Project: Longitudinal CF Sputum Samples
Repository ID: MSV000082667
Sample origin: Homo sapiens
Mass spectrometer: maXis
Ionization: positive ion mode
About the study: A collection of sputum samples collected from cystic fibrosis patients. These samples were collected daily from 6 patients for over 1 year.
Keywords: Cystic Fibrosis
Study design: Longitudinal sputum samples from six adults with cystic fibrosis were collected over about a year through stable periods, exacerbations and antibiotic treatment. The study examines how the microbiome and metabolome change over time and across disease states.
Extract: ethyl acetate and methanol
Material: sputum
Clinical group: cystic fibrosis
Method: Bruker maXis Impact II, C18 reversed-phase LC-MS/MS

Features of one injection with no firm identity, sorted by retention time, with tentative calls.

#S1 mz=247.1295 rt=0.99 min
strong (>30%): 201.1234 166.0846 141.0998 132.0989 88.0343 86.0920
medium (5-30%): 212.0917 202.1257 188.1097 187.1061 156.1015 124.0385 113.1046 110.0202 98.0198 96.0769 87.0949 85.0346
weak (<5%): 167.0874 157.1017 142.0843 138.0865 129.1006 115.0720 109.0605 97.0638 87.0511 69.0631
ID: Ion formula C10H19N2O5+; adduct and structure open. This scan alone may not settle the call.

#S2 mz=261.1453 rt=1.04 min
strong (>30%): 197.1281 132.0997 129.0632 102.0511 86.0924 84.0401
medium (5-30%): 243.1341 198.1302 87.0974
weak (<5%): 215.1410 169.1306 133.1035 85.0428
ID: Ion formula C11H21N2O5+; adduct and structure open. This scan alone may not settle the call.

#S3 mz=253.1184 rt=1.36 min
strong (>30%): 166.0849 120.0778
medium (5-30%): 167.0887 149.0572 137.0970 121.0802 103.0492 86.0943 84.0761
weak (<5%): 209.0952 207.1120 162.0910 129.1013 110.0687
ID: [M+H]+ of C12H16N2O4; a weak lead is Ser-phe, NC(CO)C(=O)NC(Cc1ccccc1)C(=O)O or something close to it. Likely class: Carboxylic acids and derivatives. Confidence 0.67.
Possible structures for C12H16N2O4 [M+H]+ (probability): 67% Ser-phe, NC(CO)C(=O)NC(Cc1ccccc1)C(=O)O; 33% not listed
Peaks: 207.1120 C11H15N2O2+ loss of CH2O2; 103.0492 C3H7N2O2+ loss of C9H10O2

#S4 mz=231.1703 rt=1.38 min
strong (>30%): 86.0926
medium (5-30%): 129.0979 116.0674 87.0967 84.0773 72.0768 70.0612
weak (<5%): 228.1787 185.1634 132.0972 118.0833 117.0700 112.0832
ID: C11H23N2O3+; most likely C11H22N2O3 as [M+H]+. No structure assigned. Much of the strong signal is not assigned to this ion.

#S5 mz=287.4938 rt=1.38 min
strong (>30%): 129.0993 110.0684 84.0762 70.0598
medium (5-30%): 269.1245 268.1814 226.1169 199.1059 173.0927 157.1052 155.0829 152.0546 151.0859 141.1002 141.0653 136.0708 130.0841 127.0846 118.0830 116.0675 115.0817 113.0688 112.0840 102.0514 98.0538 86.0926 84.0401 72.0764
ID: Unassigned.

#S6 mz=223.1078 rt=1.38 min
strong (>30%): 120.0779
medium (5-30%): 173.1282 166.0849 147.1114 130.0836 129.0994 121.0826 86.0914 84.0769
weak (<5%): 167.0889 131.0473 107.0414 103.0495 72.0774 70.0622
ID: Ion formula C11H15N2O3+; adduct and structure open. This scan alone may not settle the call.

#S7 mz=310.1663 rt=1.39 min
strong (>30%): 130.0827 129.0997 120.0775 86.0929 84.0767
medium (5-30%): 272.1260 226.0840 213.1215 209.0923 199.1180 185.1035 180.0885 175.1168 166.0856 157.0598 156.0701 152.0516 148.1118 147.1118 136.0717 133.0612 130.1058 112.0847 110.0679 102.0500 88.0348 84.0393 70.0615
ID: Low-mass fragments fit 148.1118 C10H14N+.

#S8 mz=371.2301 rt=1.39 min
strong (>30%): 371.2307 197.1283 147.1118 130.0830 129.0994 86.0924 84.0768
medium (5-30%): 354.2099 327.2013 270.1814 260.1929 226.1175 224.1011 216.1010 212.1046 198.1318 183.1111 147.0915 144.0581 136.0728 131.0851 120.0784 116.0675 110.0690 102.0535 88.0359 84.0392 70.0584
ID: Ion formula C17H31N4O5+; adduct and structure open. This scan alone may not settle the call.

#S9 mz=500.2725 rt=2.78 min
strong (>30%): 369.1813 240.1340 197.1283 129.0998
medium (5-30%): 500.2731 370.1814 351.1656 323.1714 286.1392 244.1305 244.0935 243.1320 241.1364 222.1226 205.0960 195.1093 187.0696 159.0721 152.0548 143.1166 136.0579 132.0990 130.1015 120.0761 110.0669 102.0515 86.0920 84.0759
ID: Ion formula probably C22H38N5O8+. This scan alone may not settle the call. Confidence 0.86.
Peaks: 500.2731 precursor; 369.1813 C21H25N2O4+ loss of CH13N3O4; 351.1656 C16H23N4O5+ loss of C6H15NO3; 286.1392 C12H20N3O5+; 244.0935 C9H14N3O5+; 243.1320 C9H17N5O3+•; 240.1340 C11H18N3O3+; 222.1226 C11H16N3O2+; 205.0960 C11H13N2O2+; 197.1283 C10H17N2O2+; 195.1093 C5H15N4O4+; 187.0696 C5H9N5O3+•; 152.0548 C4H10NO5+; 120.0761 C3H10N3O2+

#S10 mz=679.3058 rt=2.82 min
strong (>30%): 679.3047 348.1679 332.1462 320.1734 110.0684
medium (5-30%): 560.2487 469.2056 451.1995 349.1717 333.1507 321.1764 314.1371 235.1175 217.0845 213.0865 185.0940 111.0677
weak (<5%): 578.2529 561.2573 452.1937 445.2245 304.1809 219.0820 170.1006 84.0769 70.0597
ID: Ion formula probably C29H43N8O11+. Confidence 0.65.
Possible structures for C29H42N8O11 [M+H]+ (probability): 11% CC(C)C(NC(=O)C1CCC(=O)N1)C(=O)NC(Cc1cnc[nH]1)C(=O)N1CCCC1C(=O)NC(CC(=O)O)C(=O)NC(C(=O)O)C(C)O (in silico); 89% not listed
Peaks: 679.3047 precursor; 213.0865 C9H13N2O4+

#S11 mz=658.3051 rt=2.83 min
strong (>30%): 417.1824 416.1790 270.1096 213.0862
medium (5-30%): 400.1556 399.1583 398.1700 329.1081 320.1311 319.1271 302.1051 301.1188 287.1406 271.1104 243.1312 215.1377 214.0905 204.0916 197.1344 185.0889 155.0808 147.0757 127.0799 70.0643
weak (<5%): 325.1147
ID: [M+H]+ of C27H43N7O12; a weak lead is CC(C)CC(NC(=O)C(N)CCC(=O)O)C(=O)N1CCCC1C(=O)NC(CC(=O)O)C(=O)NCC(=O)NC(CCC(N)=O)C(=O)O or something close to it. Confidence 0.51.
Possible structures for C27H43N7O12 [M+H]+ (probability): 13% CC(C)CC(NC(=O)C(N)CCC(=O)O)C(=O)N1CCCC1C(=O)NC(CC(=O)O)C(=O)NCC(=O)NC(CCC(N)=O)C(=O)O; 6% CCC(C)C(NC(=O)C(N)CCC(=O)O)C(=O)N1CCCC1C(=O)NC(CC(=O)O)C(=O)NCC(=O)NC(CCC(N)=O)C(=O)O (in silico); 81% not listed
Peaks: 325.1147 C13H17N4O6+; 213.0862 C9H13N2O4+; 155.0808 C7H11N2O2+; 147.0757 C5H11N2O3+; 70.0643 C4H8N+

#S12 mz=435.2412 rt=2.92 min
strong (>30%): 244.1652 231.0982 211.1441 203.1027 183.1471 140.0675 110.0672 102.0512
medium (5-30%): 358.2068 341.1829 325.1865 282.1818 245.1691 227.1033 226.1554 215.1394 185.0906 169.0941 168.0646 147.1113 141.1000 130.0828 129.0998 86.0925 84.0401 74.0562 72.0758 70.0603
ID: Reads as magnesium adduct ion (MgC15H38N3O8Na+). Confidence 0.59.

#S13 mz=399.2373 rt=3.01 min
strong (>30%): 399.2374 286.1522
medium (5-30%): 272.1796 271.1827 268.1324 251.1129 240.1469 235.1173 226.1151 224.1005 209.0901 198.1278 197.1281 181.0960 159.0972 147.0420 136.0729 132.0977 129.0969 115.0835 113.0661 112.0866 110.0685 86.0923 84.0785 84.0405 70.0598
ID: C17H31N6O5+; most likely C17H30N6O5 as [M+H]+. No structure assigned. This scan alone may not settle the call. Confidence 0.70.
Peaks: 399.2374 precursor; 251.1129 C11H15N4O3+ loss of C6H16N2O2; 235.1173 C11H15N4O2+ loss of C6H16N2O3; 226.1151 C5H16N5O5+ loss of C12H15N; 209.0901 C8H11N5O2+•; 198.1278 C14H16N+; 197.1281 C10H17N2O2+; 112.0866 C5H10N3+

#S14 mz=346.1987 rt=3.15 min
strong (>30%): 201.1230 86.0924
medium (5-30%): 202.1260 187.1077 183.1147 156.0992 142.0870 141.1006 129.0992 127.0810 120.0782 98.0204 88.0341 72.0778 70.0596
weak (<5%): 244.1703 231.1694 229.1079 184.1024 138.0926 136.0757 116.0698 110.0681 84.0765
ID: C15H28N3O6+; most likely C15H27N3O6 as [M+H]+. No structure assigned. Confidence 0.98.
Possible structures for C15H27N3O6 [M+H]+ (probability): 15% Asp-Ile-Val, CCC(C)C(NC(=O)C(N)CC(=O)O)C(=O)NC(C(=O)O)C(C)C; 12% Asp-Leu-Val, CC(C)CC(NC(=O)C(N)CC(=O)O)C(=O)NC(C(=O)O)C(C)C; 73% not listed
Peaks: 201.1230 C9H17N2O3+ loss of C6H11NO3; 187.1077 C8H15N2O3+ loss of C7H13NO3; 142.0870 C7H12NO2+

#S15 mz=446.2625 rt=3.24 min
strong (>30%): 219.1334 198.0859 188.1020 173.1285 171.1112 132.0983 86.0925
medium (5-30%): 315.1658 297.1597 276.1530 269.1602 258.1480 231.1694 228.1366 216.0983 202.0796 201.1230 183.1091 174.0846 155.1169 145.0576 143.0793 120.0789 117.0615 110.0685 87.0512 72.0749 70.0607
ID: Ion formula probably C19H36N5O7+. Confidence 0.69.
Peaks: 315.1658 C13H23N4O5+ loss of C6H13NO2; 297.1597 C18H21N2O2+ loss of CH15N3O5; 258.1480 C16H20NO2+ loss of C3H16N4O5; 231.1694 C11H23N2O3+; 219.1334 C9H19N2O4+; 216.0983 C8H14N3O4+; 201.1230 C9H17N2O3+; 198.0859 C8H12N3O3+; 188.1020 C7H14N3O3+; 183.1091 C4H15N4O4+; 173.1285 C8H17N2O2+; 155.1169 C8H15N2O+
